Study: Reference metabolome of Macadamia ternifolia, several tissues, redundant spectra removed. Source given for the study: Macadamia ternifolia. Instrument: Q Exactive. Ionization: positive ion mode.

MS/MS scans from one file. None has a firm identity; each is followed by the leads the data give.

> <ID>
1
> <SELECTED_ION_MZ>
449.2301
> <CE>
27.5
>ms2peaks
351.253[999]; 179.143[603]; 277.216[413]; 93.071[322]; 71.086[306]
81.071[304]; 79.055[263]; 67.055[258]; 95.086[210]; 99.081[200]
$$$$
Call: Neutral losses: H3PO4 to 351.253. Fragment formulas: 351.253 C21H35O4+, 277.216 C18H29O2+, 179.143 C12H19O+, 93.071 C7H9+, 81.071 C6H9+, 71.086 C5H11+. A weak lead: LPA 18:3;O, C21H37O8P, [M+H]+.

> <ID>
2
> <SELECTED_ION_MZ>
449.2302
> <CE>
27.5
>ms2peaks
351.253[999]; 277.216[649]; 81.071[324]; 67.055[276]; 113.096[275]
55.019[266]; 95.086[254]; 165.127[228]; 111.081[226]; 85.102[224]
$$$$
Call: Neutral losses: H3PO4 to 351.253. By mass alone: 113.096 C7H13O+, 95.086 C7H11+, 81.071 C6H9+.

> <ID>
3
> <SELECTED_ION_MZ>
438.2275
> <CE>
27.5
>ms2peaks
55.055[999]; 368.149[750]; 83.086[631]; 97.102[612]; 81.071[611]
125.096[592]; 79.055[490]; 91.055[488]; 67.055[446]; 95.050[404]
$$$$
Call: Fragment formulas: 368.149 C21H22NO5+, 55.055 C4H7+. Best ion formula, uncertain: C26H32NO5+.

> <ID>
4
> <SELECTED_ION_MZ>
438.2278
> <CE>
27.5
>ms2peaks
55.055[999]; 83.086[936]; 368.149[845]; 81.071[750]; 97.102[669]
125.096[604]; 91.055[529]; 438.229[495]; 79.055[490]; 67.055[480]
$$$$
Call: Fragments: 368.149 C21H22NO5+, 83.086 C6H11+, 81.071 C6H9+, 55.055 C4H7+. Best ion formula, uncertain: C26H32NO5+.

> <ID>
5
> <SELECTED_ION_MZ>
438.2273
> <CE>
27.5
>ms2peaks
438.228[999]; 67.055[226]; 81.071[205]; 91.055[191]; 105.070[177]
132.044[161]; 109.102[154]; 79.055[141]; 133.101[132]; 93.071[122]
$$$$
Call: Best ion formula, uncertain: C26H32NO5+.

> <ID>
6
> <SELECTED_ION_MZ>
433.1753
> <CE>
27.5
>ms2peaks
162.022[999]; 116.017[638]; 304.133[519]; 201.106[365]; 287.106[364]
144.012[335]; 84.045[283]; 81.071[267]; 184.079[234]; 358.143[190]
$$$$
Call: Neutral losses: C2H5NO2 to 358.143, C5H7NO3 to 304.133. Ion C17H29N4O7S+, likely [M+H]+ of C17H28N4O7S; structure open. Likely class: Carboxylic acids and derivatives.

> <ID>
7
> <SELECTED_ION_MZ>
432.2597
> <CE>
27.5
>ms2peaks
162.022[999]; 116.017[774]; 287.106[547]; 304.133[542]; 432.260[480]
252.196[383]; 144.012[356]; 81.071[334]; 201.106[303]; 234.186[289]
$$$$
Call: Neutral losses: C6H12O6 to 252.196. By mass alone: 81.071 C6H9+.

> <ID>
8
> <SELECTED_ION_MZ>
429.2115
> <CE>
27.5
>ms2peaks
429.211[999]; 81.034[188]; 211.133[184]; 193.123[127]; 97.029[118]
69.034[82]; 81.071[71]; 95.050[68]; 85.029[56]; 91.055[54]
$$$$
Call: By mass alone: 97.029 C5H5O2+, 81.071 C6H9+, 81.034 C5H5O+.

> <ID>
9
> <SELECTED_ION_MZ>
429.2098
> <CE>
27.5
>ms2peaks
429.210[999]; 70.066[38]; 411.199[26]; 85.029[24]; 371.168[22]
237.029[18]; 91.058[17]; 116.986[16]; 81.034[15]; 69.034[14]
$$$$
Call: Neutral losses: H2O to 411.199. By mass alone: 81.034 C5H5O+, 69.034 C4H5O+.

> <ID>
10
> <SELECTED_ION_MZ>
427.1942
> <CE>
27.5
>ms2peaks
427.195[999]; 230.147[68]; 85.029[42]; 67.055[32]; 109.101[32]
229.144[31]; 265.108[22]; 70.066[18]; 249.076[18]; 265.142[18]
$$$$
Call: Neutral losses: C6H10O5 to 265.142. By mass alone: 109.101 C8H13+, 85.029 C4H5O2+, 70.066 C4H8N+. Possible markers: 70.066 (proline immonium).

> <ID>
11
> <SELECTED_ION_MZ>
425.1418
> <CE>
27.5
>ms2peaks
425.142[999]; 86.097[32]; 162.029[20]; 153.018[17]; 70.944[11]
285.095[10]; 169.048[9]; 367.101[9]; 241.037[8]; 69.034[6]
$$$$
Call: By mass alone: 86.097 C5H12N+, 69.034 C4H5O+. Possible markers: 86.097 (leucine or isoleucine immonium).

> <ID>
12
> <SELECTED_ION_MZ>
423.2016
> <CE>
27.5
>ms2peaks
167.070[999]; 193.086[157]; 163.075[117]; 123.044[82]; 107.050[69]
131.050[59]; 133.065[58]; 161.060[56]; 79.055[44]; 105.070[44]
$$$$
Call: Tentatively 5,5'-Dimethoxysecoisolariciresinol, COc1cc(CC(CO)C(CO)Cc2cc(OC)c(O)c(OC)c2)cc(OC)c1O (C22H30O8, [M+H]+). Likely class: Dibenzylbutane lignans.
Ranked candidates for C22H30O8 [M+H]+: 5,5'-Dimethoxysecoisolariciresinol, COc1cc(CC(CO)C(CO)Cc2cc(OC)c(O)c(OC)c2)cc(OC)c1O 0.55; COc1cc(CC(O)C(O)CC(O)CCc2cc(OC)c(O)c(OC)c2)ccc1O 0.04; other 0.41

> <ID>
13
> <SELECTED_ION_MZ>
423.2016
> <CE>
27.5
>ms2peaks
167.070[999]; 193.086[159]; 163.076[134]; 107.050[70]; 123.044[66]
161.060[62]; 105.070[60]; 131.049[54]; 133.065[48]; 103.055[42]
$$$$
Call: Main product ions: 193.086 C11H13O3+, 167.070 C9H11O3+, 163.076 C10H11O2+, 107.050 C7H7O+. Tentatively 5,5'-Dimethoxysecoisolariciresinol, COc1cc(CC(CO)C(CO)Cc2cc(OC)c(O)c(OC)c2)cc(OC)c1O (C22H30O8, [M+H]+). Likely class: Dibenzylbutane lignans.
Ranked candidates for C22H30O8 [M+H]+: 5,5'-Dimethoxysecoisolariciresinol, COc1cc(CC(CO)C(CO)Cc2cc(OC)c(O)c(OC)c2)cc(OC)c1O 0.56; COc1cc(CC(O)C(O)CC(O)CCc2cc(OC)c(O)c(OC)c2)ccc1O 0.04; other 0.40

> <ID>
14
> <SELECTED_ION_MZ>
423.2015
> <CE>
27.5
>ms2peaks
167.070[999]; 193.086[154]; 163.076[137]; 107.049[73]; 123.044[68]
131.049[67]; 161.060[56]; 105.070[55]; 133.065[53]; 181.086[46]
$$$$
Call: Tentatively 5,5'-Dimethoxysecoisolariciresinol, COc1cc(CC(CO)C(CO)Cc2cc(OC)c(O)c(OC)c2)cc(OC)c1O (C22H30O8, [M+H]+). Likely class: Dibenzylbutane lignans.
Ranked candidates for C22H30O8 [M+H]+: 5,5'-Dimethoxysecoisolariciresinol, COc1cc(CC(CO)C(CO)Cc2cc(OC)c(O)c(OC)c2)cc(OC)c1O 0.55; COc1cc(CC(O)C(O)CC(O)CCc2cc(OC)c(O)c(OC)c2)ccc1O 0.04; other 0.41

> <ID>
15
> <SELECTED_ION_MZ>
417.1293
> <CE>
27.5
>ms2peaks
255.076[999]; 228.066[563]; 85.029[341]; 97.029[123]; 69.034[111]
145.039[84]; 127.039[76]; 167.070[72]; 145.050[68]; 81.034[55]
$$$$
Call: Neutral losses: C6H10O5 to 255.076. Ion C20H21N2O8+, likely [M+H]+ of C20H20N2O8; structure open.
Ranked candidates for C20H20N2O8 [M+H]+: O=[N+]([O-])c1ccc2c(ccn2-c2ccc(OC3OC(CO)C(O)C(O)C3O)cc2)c1 0.32; other 0.68

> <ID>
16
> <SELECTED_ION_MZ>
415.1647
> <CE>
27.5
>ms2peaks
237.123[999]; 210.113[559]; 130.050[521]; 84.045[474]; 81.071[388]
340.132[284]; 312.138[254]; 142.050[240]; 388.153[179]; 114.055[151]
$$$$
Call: Neutral losses: C2H5NO2 to 340.132. Best ion formula, uncertain: C17H27N4O6S+.

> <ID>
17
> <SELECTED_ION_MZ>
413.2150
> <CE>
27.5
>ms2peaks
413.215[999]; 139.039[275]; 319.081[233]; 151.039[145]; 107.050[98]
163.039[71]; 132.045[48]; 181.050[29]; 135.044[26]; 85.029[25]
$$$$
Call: By mass alone: 139.039 C7H7O3+, 107.050 C7H7O+, 85.029 C4H5O2+.

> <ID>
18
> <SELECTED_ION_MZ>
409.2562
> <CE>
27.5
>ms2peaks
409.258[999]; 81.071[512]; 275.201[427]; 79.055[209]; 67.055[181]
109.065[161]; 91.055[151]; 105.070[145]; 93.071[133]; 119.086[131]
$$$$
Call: Best ion formula, uncertain: C21H38NaO6+.

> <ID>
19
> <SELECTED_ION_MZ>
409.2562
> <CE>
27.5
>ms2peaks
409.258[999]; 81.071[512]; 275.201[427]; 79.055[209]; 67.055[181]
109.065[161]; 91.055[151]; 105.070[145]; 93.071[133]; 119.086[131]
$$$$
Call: Best ion formula, uncertain: C21H38NaO6+.

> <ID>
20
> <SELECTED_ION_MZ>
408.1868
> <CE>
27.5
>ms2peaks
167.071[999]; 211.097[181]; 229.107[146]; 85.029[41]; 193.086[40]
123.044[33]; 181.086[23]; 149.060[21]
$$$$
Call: Peaks explained: 211.097 C11H15O4+, 167.071 C9H11O3+. Tentatively COc1cc(CC(O)CO)cc(OC)c1OC1OC(CO)C(O)C(O)C1O or a related isomer (C17H26O10, [M+NH4]+).
Ranked candidates for C17H26O10 [M+NH4]+: COc1cc(CC(O)CO)cc(OC)c1OC1OC(CO)C(O)C(O)C1O 0.53; Todatriol glucoside, COc1cc(CC(O)COC2OC(CO)C(O)C(O)C2O)cc(O)c1OC 0.10; COc1cc(CC(O)COC2OC(CO)C(O)C(O)C2O)cc(OC)c1O 0.06; other 0.31

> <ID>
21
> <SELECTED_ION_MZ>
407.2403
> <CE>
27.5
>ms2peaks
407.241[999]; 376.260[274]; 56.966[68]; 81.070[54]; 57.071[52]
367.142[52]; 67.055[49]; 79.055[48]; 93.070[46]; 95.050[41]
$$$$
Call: By mass alone: 93.070 C7H9+, 81.070 C6H9+, 79.055 C6H7+.

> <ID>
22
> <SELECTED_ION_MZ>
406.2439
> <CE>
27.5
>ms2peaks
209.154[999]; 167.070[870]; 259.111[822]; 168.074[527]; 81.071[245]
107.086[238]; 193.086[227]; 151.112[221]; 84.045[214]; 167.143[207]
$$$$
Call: Best ion formula, uncertain: C19H36NO8+.

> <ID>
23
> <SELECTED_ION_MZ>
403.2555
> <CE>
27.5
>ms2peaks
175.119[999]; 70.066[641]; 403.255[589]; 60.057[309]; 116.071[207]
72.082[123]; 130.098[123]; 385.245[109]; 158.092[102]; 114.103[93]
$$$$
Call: Neutral losses: H2O to 385.245. Peaks explained: 175.119 C6H15N4O2+, 116.071 C5H10NO2+, 72.082 C4H10N+, 70.066 C4H8N+. Best ion formula, uncertain: C18H35N4O6+.

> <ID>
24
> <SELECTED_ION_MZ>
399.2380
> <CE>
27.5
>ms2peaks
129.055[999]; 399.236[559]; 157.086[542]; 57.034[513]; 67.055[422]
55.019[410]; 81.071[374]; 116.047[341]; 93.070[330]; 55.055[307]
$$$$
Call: By mass alone: 157.086 C8H13O3+, 129.055 C6H9O3+, 81.071 C6H9+.

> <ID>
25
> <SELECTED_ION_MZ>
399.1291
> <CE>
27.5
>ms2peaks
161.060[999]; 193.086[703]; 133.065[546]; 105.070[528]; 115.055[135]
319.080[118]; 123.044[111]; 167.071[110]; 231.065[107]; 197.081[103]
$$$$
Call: Ion C18H23O10+, likely [M+H]+ of C18H22O10; structure open.

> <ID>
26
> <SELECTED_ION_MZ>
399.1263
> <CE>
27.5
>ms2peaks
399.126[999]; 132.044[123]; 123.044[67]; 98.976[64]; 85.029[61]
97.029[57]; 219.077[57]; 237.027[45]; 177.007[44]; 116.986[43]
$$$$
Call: By mass alone: 123.044 C7H7O2+, 97.029 C5H5O2+, 85.029 C4H5O2+.

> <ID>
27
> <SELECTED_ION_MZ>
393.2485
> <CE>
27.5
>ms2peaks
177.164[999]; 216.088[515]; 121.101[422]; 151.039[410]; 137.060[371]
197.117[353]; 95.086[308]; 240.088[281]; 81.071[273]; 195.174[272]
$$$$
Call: By mass alone: 121.101 C9H13+, 95.086 C7H11+, 81.071 C6H9+.

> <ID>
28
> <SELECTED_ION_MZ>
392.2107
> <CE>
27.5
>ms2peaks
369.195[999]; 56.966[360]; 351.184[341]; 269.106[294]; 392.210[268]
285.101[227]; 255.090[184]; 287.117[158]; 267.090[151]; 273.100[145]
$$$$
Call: Likely calcium adduct ion: CaC17H37N2O3Cl+.

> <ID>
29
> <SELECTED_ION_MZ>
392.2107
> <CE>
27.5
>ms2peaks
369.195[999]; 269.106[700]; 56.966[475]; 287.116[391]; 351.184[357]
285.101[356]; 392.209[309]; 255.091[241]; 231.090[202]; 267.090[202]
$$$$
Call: Likely calcium adduct ion: CaC17H37N2O3Cl+.

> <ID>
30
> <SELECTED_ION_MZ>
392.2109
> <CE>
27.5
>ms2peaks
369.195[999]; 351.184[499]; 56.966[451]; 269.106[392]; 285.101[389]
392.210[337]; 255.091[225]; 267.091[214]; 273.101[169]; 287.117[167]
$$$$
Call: Likely calcium adduct ion: CaC17H37N2O3Cl+.

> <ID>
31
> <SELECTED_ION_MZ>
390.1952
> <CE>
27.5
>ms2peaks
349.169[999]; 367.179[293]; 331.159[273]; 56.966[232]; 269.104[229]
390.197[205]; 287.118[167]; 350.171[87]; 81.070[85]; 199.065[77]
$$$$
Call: By mass alone: 81.070 C6H9+.

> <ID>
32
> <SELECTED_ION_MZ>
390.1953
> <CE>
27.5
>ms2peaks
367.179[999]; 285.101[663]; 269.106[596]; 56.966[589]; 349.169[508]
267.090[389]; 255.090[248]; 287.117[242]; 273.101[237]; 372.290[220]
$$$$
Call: Reads as metal adduct ion.

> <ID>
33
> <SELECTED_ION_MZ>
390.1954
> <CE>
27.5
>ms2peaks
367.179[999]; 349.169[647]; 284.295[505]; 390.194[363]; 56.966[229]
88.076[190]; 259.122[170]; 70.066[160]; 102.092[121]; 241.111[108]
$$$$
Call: By mass alone: 102.092 C5H12NO+, 88.076 C4H10NO+.

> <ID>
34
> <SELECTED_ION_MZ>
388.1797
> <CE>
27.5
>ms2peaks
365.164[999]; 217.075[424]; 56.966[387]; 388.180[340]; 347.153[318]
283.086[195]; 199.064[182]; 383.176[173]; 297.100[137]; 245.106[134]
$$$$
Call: Likely calcium adduct ion: CaC17H33N2O3Cl+.
